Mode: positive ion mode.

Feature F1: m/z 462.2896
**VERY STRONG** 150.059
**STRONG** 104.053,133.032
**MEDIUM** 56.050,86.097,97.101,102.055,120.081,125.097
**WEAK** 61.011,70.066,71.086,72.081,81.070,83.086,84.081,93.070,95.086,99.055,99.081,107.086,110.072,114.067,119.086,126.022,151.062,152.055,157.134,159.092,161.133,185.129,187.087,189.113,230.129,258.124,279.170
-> Ion formula probably C23H44NO6S+. This scan alone may not settle the call. Confidence 0.70. RT = 2.9 min.
Peak formulas, by exact mass: 56.050 = C3H6N+; 86.097 = C5H12N+; 97.101 = C7H13+; 99.081 = C6H11O+; 102.055 = C4H8NO2+; 104.053 = C4H10NS+; 120.081 = C8H10N+; 125.097 = C8H13O+; 133.032 = C5H9O2S+; 150.059 = C5H12NO2S+; 189.113 = C9H17O4+

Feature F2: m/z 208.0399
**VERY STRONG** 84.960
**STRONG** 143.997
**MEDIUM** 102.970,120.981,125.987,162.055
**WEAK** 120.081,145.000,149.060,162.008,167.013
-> Reads as calcium adduct ion (CaC7H10N3O2+). Confidence 0.80. RT = 2.9 min

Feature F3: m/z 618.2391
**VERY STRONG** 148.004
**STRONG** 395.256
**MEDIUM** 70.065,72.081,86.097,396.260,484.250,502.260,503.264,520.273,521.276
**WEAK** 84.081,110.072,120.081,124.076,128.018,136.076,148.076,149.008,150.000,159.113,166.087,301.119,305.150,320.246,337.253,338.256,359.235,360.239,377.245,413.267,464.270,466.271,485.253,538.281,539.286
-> [M+Na]+ of C26H45NO10S2; a weak lead is 3-Sulfocholyltaurine, CC(CCC(=O)NCCS(=O)(=O)O)C1CCC2C3C(O)CC4CC(OS(=O)(=O)O)CCC4(C)C3CC(O)C12C or something close to it. Likely class: Steroids and steroid derivatives. Confidence 0.50. RT = 3.0 min.
Candidates for C26H45NO10S2 [M+Na]+, with the chance of each: 0.10 CC(CCC(=O)NCCS(=O)(=O)O)C1CCC2C3C(OS(=O)(=O)O)CC4CC(O)CCC4(C)C3CC(O)C12C; 0.09 3-Sulfocholyltaurine, CC(CCC(=O)NCCS(=O)(=O)O)C1CCC2C3C(O)CC4CC(OS(=O)(=O)O)CCC4(C)C3CC(O)C12C; 0.06 CC(CCC(=O)NCCS(=O)(=O)O)C1CCC2C3C(OS(=O)(=O)O)C(O)C4CC(O)CCC4(C)C3CCC12C; 0.75 none of these
Peak formulas, by exact mass: 70.065 = C4H8N+; 72.081 = C4H10N+; 86.097 = C5H12N+; 148.004 = C2H7NNaO3S+; 520.273 = C26H43NNaO6S+

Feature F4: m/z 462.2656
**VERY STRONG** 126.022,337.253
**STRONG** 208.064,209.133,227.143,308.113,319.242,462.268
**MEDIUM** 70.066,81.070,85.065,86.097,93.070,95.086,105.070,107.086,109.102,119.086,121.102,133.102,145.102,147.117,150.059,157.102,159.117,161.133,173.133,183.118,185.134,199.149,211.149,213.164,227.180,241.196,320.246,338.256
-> Ion formula probably C26H40NO4S+. May be an in-source fragment. Confidence 0.64. RT = 3.1 min.
Peak formulas, by exact mass: 70.066 = C4H8N+; 81.070 = C6H9+; 85.065 = C5H9O+; 86.097 = C5H12N+; 93.070 = C7H9+; 95.086 = C7H11+; 105.070 = C8H9+; 107.086 = C8H11+; 109.102 = C8H13+; 119.086 = C9H11+; 121.102 = C9H13+; 126.022 = C2H8NO3S+; 133.102 = C10H13+; 145.102 = C11H13+; 147.117 = C11H15+; 150.059 = C5H12NO2S+; 157.102 = C12H13+; 159.117 = C12H15+; 161.133 = C12H17+; 173.133 = C13H17+; 183.118 = C14H15+; 185.134 = C14H17+; 199.149 = C15H19+; 208.064 = C7H14NO4S+; 209.133 = C16H17+; 211.149 = C16H19+; 213.164 = C16H21+; 227.143 = C16H19O+; 227.180 = C17H23+; 241.196 = C18H25+; 319.242 = C24H31+; 337.253 = C24H33O+; 462.268 = C26H40NO4S+ (precursor)

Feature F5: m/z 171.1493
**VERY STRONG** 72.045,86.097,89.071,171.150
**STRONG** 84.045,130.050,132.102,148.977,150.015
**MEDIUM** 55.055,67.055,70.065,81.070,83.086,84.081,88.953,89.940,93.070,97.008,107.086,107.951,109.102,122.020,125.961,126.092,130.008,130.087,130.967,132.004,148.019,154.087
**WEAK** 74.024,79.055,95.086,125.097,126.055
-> Ion C9H19N2O+, likely [M+H]+ of C9H18N2O; structure open. This scan alone may not settle the call. Confidence 0.87. RT = 2.9 min.
Peak formulas, by exact mass: 55.055 = C4H7+; 67.055 = C5H7+; 70.065 = C4H8N+; 72.045 = C3H6NO+; 79.055 = C6H7+; 81.070 = C6H9+; 83.086 = C6H11+; 84.045 = C4H6NO+; 84.081 = C5H10N+; 86.097 = C5H12N+; 89.071 = C3H9N2O+; 93.070 = C7H9+; 95.086 = C7H11+; 107.086 = C8H11+; 109.102 = C8H13+; 125.097 = C8H13O+; 126.092 = C7H12NO+; 171.150 = C9H19N2O+ (precursor)

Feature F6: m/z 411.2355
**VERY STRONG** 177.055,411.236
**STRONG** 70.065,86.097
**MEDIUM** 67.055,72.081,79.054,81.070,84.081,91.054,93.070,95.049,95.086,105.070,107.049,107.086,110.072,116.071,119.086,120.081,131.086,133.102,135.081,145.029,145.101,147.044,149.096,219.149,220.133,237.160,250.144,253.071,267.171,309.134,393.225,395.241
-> Losses from the precursor: H2O to 393.225. Low-mass fragments fit 149.096 C10H13O+, 145.101 C11H13+, 135.081 C9H11O+, 133.102 C10H13+, 131.086 C10H11+, 120.081 C8H10N+, 119.086 C9H11+, 116.071 C5H10NO2+, 110.072 C5H8N3+, 107.086 C8H11+, 107.049 C7H7O+, 105.070 C8H9+, 95.086 C7H11+, 95.049 C6H7O+, 93.070 C7H9+, 91.054 C7H7+, 86.097 C5H12N+, 84.081 C5H10N+, 81.070 C6H9+, 79.054 C6H7+, 72.081 C4H10N+, 70.065 C4H8N+, 67.055 C5H7+. Often a marker: 120.081 (phenylalanine immonium), 86.097 (leucine or isoleucine immonium), 84.081 (lysine or pipecolate immonium); isomers are possible. Formula: undetermined. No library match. RT = 2.9 min

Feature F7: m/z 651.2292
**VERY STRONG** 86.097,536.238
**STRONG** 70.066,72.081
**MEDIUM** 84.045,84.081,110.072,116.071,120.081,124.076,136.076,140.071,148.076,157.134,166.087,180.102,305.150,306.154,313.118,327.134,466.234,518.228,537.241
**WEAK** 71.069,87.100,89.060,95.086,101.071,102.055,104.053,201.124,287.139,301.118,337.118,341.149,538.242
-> Low-mass fragments fit 166.087 C9H12NO2+, 157.134 C8H17N2O+, 140.071 C7H10NO2+, 136.076 C8H10NO+, 124.076 C7H10NO+, 120.081 C8H10N+, 116.071 C5H10NO2+, 110.072 C5H8N3+, 86.097 C5H12N+, 84.081 C5H10N+, 84.045 C4H6NO+, 72.081 C4H10N+, 70.066 C4H8N+. Often a marker: 120.081 (phenylalanine immonium), 86.097 (leucine or isoleucine immonium), 70.066 (proline immonium); isomers are possible. Formula: undetermined. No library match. RT = 3.1 min

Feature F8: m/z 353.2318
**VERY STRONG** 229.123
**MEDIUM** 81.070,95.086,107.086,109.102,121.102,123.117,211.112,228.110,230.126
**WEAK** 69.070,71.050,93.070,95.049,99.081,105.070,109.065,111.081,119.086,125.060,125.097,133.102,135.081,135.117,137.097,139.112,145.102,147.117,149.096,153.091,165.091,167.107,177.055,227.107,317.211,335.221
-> Composition C20H33O5+; not identified further. This scan alone may not settle the call. Some main peaks are unassigned, so the spectrum may be mixed. RT = 3.0 min

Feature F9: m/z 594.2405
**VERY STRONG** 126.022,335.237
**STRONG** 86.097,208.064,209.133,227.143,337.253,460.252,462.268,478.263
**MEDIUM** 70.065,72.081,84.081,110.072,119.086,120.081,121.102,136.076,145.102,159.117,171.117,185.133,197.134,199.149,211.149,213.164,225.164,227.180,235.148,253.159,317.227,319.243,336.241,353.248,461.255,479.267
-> Ion C26H44NO10S2+, likely [M+H]+ of C26H43NO10S2; structure open. Likely class: Steroids and steroid derivatives. Confidence 0.72. RT = 3.0 min.
Peak formulas, by exact mass: 70.065 = C4H8N+; 72.081 = C4H10N+; 84.081 = C5H10N+; 86.097 = C5H12N+; 119.086 = C9H11+; 120.081 = C8H10N+; 121.102 = C9H13+; 126.022 = C2H8NO3S+; 136.076 = C8H10NO+; 145.102 = C11H13+; 159.117 = C12H15+; 171.117 = C13H15+; 185.133 = C14H17+; 199.149 = C15H19+; 208.064 = C7H14NO4S+; 209.133 = C16H17+; 211.149 = C16H19+; 213.164 = C16H21+; 225.164 = C17H21+; 227.143 = C16H19O+; 227.180 = C17H23+; 235.148 = C18H19+; 253.159 = C18H21O+; 317.227 = C24H29+; 319.243 = C24H31+; 335.237 = C24H31O+; 337.253 = C24H33O+; 353.248 = C24H33O2+

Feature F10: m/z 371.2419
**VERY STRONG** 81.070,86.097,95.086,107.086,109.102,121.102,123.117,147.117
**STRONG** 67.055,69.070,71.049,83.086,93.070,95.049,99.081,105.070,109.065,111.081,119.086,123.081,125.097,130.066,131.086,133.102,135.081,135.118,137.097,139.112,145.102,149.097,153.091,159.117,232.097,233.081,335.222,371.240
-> Losses from the precursor: 2 H2O to 335.222. Low-mass fragments fit 159.117 C12H15+, 149.097 C10H13O+, 147.117 C11H15+, 145.102 C11H13+, 139.112 C9H15O+, 137.097 C9H13O+, 135.118 C10H15+, 135.081 C9H11O+, 133.102 C10H13+, 131.086 C10H11+, 130.066 C9H8N+, 125.097 C8H13O+, 123.117 C9H15+, 123.081 C8H11O+, 121.102 C9H13+, 119.086 C9H11+, 111.081 C7H11O+, 109.102 C8H13+, 109.065 C7H9O+, 107.086 C8H11+, 105.070 C8H9+, 99.081 C6H11O+, 95.086 C7H11+, 95.049 C6H7O+, 93.070 C7H9+, 86.097 C5H12N+, 83.086 C6H11+, 81.070 C6H9+, 71.049 C4H7O+, 69.070 C5H9+, 67.055 C5H7+. Often a marker: 130.066 (indole methylene), 86.097 (leucine or isoleucine immonium); isomers are possible. Formula: undetermined. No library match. RT = 3.1 min

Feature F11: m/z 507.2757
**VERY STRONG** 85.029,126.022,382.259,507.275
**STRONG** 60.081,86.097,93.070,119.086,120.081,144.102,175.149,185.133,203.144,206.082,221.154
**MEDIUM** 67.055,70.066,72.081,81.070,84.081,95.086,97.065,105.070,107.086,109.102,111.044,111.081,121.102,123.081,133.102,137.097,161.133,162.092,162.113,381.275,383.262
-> Ion C23H43N2O8S+, likely [M+H]+ of C23H42N2O8S; structure open. Confidence 0.76. RT = 3.1 min.
Candidates for C23H42N2O8S [M+H]+, with the chance of each: 0.11 C[N+](C)(C)CC(CC(=O)[O-])OC(=O)CCCCCCCC=CCCCC(=O)NCCS(=O)(=O)O (in silico); 0.89 none of these
Peak formulas, by exact mass: 60.081 = C3H10N+; 67.055 = C5H7+; 70.066 = C4H8N+; 72.081 = C4H10N+; 81.070 = C6H9+; 84.081 = C5H10N+; 85.029 = C4H5O2+; 86.097 = C5H12N+; 93.070 = C7H9+; 95.086 = C7H11+; 97.065 = C6H9O+; 105.070 = C8H9+; 107.086 = C8H11+; 109.102 = C8H13+; 111.044 = C6H7O2+; 111.081 = C7H11O+; 119.086 = C9H11+; 120.081 = C8H10N+; 121.102 = C9H13+; 123.081 = C8H11O+; 126.022 = C2H8NO3S+; 133.102 = C10H13+; 137.097 = C9H13O+; 144.102 = C7H14NO2+; 161.133 = C12H17+; 162.092 = C10H12NO+; 162.113 = C7H16NO3+; 175.149 = C13H19+; 185.133 = C14H17+; 203.144 = C14H19O+; 206.082 = C11H12NO3+; 221.154 = C14H21O2+; 381.275 = C21H37N2O4+; 382.259 = C21H36NO5+; 507.275 = C23H43N2O8S+ (precursor)

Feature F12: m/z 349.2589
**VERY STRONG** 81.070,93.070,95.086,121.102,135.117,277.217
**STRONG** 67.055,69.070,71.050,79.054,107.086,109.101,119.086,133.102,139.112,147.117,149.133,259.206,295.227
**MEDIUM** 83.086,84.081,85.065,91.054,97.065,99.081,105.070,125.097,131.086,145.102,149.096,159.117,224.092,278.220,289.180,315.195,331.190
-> Losses from the precursor: 3 H2O to 295.227. Low-mass fragments fit 149.133 C11H17+, 149.096 C10H13O+, 147.117 C11H15+, 145.102 C11H13+, 139.112 C9H15O+, 135.117 C10H15+, 133.102 C10H13+, 131.086 C10H11+, 125.097 C8H13O+, 121.102 C9H13+, 119.086 C9H11+, 109.101 C8H13+, 107.086 C8H11+, 105.070 C8H9+, 99.081 C6H11O+, 97.065 C6H9O+, 95.086 C7H11+, 93.070 C7H9+, 91.054 C7H7+, 85.065 C5H9O+, 84.081 C5H10N+, 83.086 C6H11+, 81.070 C6H9+, 79.054 C6H7+, 71.050 C4H7O+, 69.070 C5H9+, 67.055 C5H7+. Often a marker: 91.054 (benzyl or tropylium), 84.081 (lysine or pipecolate immonium); isomers are possible. Formula: undetermined. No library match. RT = 3.0 min

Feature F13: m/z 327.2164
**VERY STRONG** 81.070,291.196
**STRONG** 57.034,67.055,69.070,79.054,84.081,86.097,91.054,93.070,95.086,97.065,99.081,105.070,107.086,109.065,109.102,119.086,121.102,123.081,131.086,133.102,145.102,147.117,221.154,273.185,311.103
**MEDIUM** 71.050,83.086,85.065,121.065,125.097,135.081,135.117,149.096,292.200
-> Losses from the precursor: 2 H2O to 291.196, 3 H2O to 273.185. Low-mass fragments fit 149.096 C10H13O+, 147.117 C11H15+, 145.102 C11H13+, 135.117 C10H15+, 135.081 C9H11O+, 133.102 C10H13+, 131.086 C10H11+, 125.097 C8H13O+, 123.081 C8H11O+, 121.102 C9H13+, 121.065 C8H9O+, 119.086 C9H11+, 109.102 C8H13+, 109.065 C7H9O+, 107.086 C8H11+, 105.070 C8H9+, 99.081 C6H11O+, 97.065 C6H9O+, 95.086 C7H11+, 93.070 C7H9+, 91.054 C7H7+, 86.097 C5H12N+, 85.065 C5H9O+, 84.081 C5H10N+, 83.086 C6H11+, 81.070 C6H9+, 79.054 C6H7+, 71.050 C4H7O+, 69.070 C5H9+, 67.055 C5H7+, 57.034 C3H5O+. Often a marker: 91.054 (benzyl or tropylium), 86.097 (leucine or isoleucine immonium), 84.081 (lysine or pipecolate immonium); isomers are possible. Formula: undetermined. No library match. RT = 2.9 min

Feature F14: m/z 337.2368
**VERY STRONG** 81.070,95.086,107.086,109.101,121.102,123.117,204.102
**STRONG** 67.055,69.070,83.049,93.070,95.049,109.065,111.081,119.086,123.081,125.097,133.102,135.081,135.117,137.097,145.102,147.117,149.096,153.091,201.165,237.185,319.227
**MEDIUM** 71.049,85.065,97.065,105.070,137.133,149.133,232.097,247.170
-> Composition C20H33O4+; not identified further. Likely class: Prenol lipids. Confidence 1.00. RT = 3.1 min.
Peak formulas, by exact mass: 67.055 = C5H7+; 69.070 = C5H9+; 71.049 = C4H7O+; 81.070 = C6H9+; 83.049 = C5H7O+; 85.065 = C5H9O+; 93.070 = C7H9+; 95.049 = C6H7O+; 95.086 = C7H11+; 97.065 = C6H9O+; 105.070 = C8H9+; 107.086 = C8H11+; 109.065 = C7H9O+; 109.101 = C8H13+; 111.081 = C7H11O+; 119.086 = C9H11+; 121.102 = C9H13+; 123.081 = C8H11O+; 123.117 = C9H15+; 125.097 = C8H13O+; 133.102 = C10H13+; 135.081 = C9H11O+; 135.117 = C10H15+; 137.097 = C9H13O+; 137.133 = C10H17+; 145.102 = C11H13+; 147.117 = C11H15+; 149.096 = C10H13O+; 149.133 = C11H17+; 153.091 = C9H13O2+; 201.165 = C15H21+; 237.185 = C15H25O2+; 247.170 = C16H23O2+; 319.227 = C20H31O3+

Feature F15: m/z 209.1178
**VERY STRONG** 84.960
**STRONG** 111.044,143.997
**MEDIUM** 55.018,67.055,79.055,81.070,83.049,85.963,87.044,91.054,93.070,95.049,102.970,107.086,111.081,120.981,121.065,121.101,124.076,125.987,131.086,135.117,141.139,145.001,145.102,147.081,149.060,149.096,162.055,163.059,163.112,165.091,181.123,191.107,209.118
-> Composition C12H17O3+; not identified further. May be an in-source fragment. Some main peaks are unassigned, so the spectrum may be mixed. RT = 3.0 min

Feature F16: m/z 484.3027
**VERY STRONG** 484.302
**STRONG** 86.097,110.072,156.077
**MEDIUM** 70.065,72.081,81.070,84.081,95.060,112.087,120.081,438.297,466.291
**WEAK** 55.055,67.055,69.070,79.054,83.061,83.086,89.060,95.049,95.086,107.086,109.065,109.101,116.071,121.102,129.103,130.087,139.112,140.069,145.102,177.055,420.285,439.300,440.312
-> Ion C24H42N3O7+, likely [M+H]+ of C24H41N3O7; structure open. Likely class: Carboxylic acids and derivatives. This scan alone may not settle the call. Confidence 0.76. RT = 2.9 min.
Peak formulas, by exact mass: 55.055 = C4H7+; 67.055 = C5H7+; 69.070 = C5H9+; 70.065 = C4H8N+; 72.081 = C4H10N+; 79.054 = C6H7+; 81.070 = C6H9+; 83.061 = C4H7N2+; 83.086 = C6H11+; 84.081 = C5H10N+; 86.097 = C5H12N+; 95.049 = C6H7O+; 95.060 = C5H7N2+; 95.086 = C7H11+; 107.086 = C8H11+; 109.065 = C7H9O+; 109.101 = C8H13+; 110.072 = C5H8N3+; 112.087 = C5H10N3+; 116.071 = C5H10NO2+; 120.081 = C8H10N+; 121.102 = C9H13+; 129.103 = C6H13N2O+; 130.087 = C6H12NO2+; 139.112 = C9H15O+; 145.102 = C11H13+; 156.077 = C6H10N3O2+; 177.055 = C10H9O3+; 438.297 = C23H40N3O5+; 440.312 = C23H42N3O5+; 466.291 = C24H40N3O6+; 484.302 = C24H42N3O7+ (precursor)

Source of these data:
Sample origin: Mus musculus
Instrument: Q-Exactive
Sample metadata: material: feces
Dataset: assorted dataset
Repository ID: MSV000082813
